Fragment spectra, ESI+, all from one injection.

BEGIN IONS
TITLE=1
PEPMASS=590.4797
109.099 7
122.099 7
124.006 9 C2H6NO3S+
139.892 6
168.168 7
192.950 6
247.922 6
252.229 8
259.937 6
262.275 6
303.179 6 C19H27OS+
333.779 7
334.240 38 C17H36NO3S+
335.248 20
335.929 7
348.258 10 C18H38NO3S+
352.250 100 C17H38NO4S+
353.229 11
353.257 12
354.253 6
359.386 6
360.971 6
444.785 6
495.185 8
502.052 6
572.481 11
575.413 8
590.480 85 C33H68NO5S+ (precursor)
END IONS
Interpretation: C33H68NO5S+; most likely C33H67NO5S as [M+H]+. No structure assigned. A better scan would help confirm this. Observed at 612 s.
Ranked candidates for C33H67NO5S [M+H]+: 0.28 2-(hexadecanoylamino)-3-hydroxyheptadecane-1-sulfonic acid, CCCCCCCCCCCCCCCC(=O)NC(CS(=O)(=O)O)C(O)CCCCCCCCCCCCCC; 0.05 3-hydroxy-2-(pentadecanoylamino)octadecane-1-sulfonic acid, CCCCCCCCCCCCCCCC(O)C(CS(=O)(=O)O)NC(=O)CCCCCCCCCCCCCC; 0.05 CC(C)CCCCCCCCCCCCC(O)C(CS(=O)(=O)O)NC(=O)CCCCCCCCCCCC(C)C; 0.62 something else

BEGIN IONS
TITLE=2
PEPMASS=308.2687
119.949 6
121.104 13
126.098 12
132.011 6
133.105 9
137.127 6
161.134 8 C12H17+
165.166 8
165.946 10
166.013 11
172.958 10
175.904 6
220.899 16
221.226 6 C16H29+ (loss of C2H5N3O)
239.912 8
240.233 96 C15H30NO+ (loss of C3H4N2)
241.207 6
241.236 10
245.225 6
247.115 6
265.124 8
270.124 7
274.929 11
277.937 8
279.107 7
282.096 6
306.312 6
308.271 100 C18H34N3O+ (precursor)
END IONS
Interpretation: [M+H]+ of C18H33N3O; a weak lead is N-(3-imidazol-1-ylpropyl)dodecanamide, CCCCCCCCCCCC(=O)NCCCn1ccnc1 or something close to it. A better scan would help confirm this. Observed at 466 s.
Ranked candidates for C18H33N3O [M+H]+: 0.66 N-(3-imidazol-1-ylpropyl)dodecanamide, CCCCCCCCCCCC(=O)NCCCn1ccnc1; 0.34 something else

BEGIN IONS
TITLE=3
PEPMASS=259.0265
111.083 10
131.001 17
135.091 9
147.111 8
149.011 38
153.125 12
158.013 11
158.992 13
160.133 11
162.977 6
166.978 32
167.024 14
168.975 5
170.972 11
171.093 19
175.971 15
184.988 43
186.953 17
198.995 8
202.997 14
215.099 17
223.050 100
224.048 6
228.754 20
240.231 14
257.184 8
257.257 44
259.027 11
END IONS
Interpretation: Precursor loses HCl to 223.050. Observed at 331 s.

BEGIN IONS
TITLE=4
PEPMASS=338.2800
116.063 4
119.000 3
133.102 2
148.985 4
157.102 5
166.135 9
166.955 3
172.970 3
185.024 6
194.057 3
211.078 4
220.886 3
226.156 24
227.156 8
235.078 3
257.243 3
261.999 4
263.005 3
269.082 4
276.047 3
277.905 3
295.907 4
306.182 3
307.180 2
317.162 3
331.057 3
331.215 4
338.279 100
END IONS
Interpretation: Candidate ion formulas, none certain: C19H36N3O2+ (38% of fragment height). Observed at 317 s.

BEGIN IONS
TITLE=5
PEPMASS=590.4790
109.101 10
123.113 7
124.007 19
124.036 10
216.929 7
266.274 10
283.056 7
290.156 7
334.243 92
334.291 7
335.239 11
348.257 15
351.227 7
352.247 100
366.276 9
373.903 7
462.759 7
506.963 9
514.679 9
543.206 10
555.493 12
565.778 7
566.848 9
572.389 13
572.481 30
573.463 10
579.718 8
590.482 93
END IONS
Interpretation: Ion formula probably C36H64NO5+. Observed at 575 s.

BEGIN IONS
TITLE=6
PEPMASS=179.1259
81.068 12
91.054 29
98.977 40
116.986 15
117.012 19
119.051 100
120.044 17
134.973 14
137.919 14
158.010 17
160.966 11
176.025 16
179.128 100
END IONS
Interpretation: Ion formula probably C11H16NO+. What was isolated is the M+1 isotope of that ion. Observed at 103 s.

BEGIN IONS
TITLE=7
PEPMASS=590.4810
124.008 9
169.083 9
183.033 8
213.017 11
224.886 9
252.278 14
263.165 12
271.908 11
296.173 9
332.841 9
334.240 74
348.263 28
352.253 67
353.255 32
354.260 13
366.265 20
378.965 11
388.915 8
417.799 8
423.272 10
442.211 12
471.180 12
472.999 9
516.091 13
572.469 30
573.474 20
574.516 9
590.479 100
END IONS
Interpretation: Ion formula probably C33H68NO5S+. A better scan would help confirm this. Observed at 647 s.

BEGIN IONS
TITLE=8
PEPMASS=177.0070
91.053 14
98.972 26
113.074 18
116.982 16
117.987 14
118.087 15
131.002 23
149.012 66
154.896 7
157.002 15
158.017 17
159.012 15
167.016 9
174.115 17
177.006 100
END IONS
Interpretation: Precursor loses HF to 157.002, CO to 149.012, CH2O2 to 131.002. Observed at 300 s.

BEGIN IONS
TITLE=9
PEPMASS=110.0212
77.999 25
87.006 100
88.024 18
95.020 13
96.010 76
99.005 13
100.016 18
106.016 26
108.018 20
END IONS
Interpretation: Unknown. Observed at 324 s.

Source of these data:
Instrument: maXis
Method: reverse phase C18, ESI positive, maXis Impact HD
Run type: blank
Project: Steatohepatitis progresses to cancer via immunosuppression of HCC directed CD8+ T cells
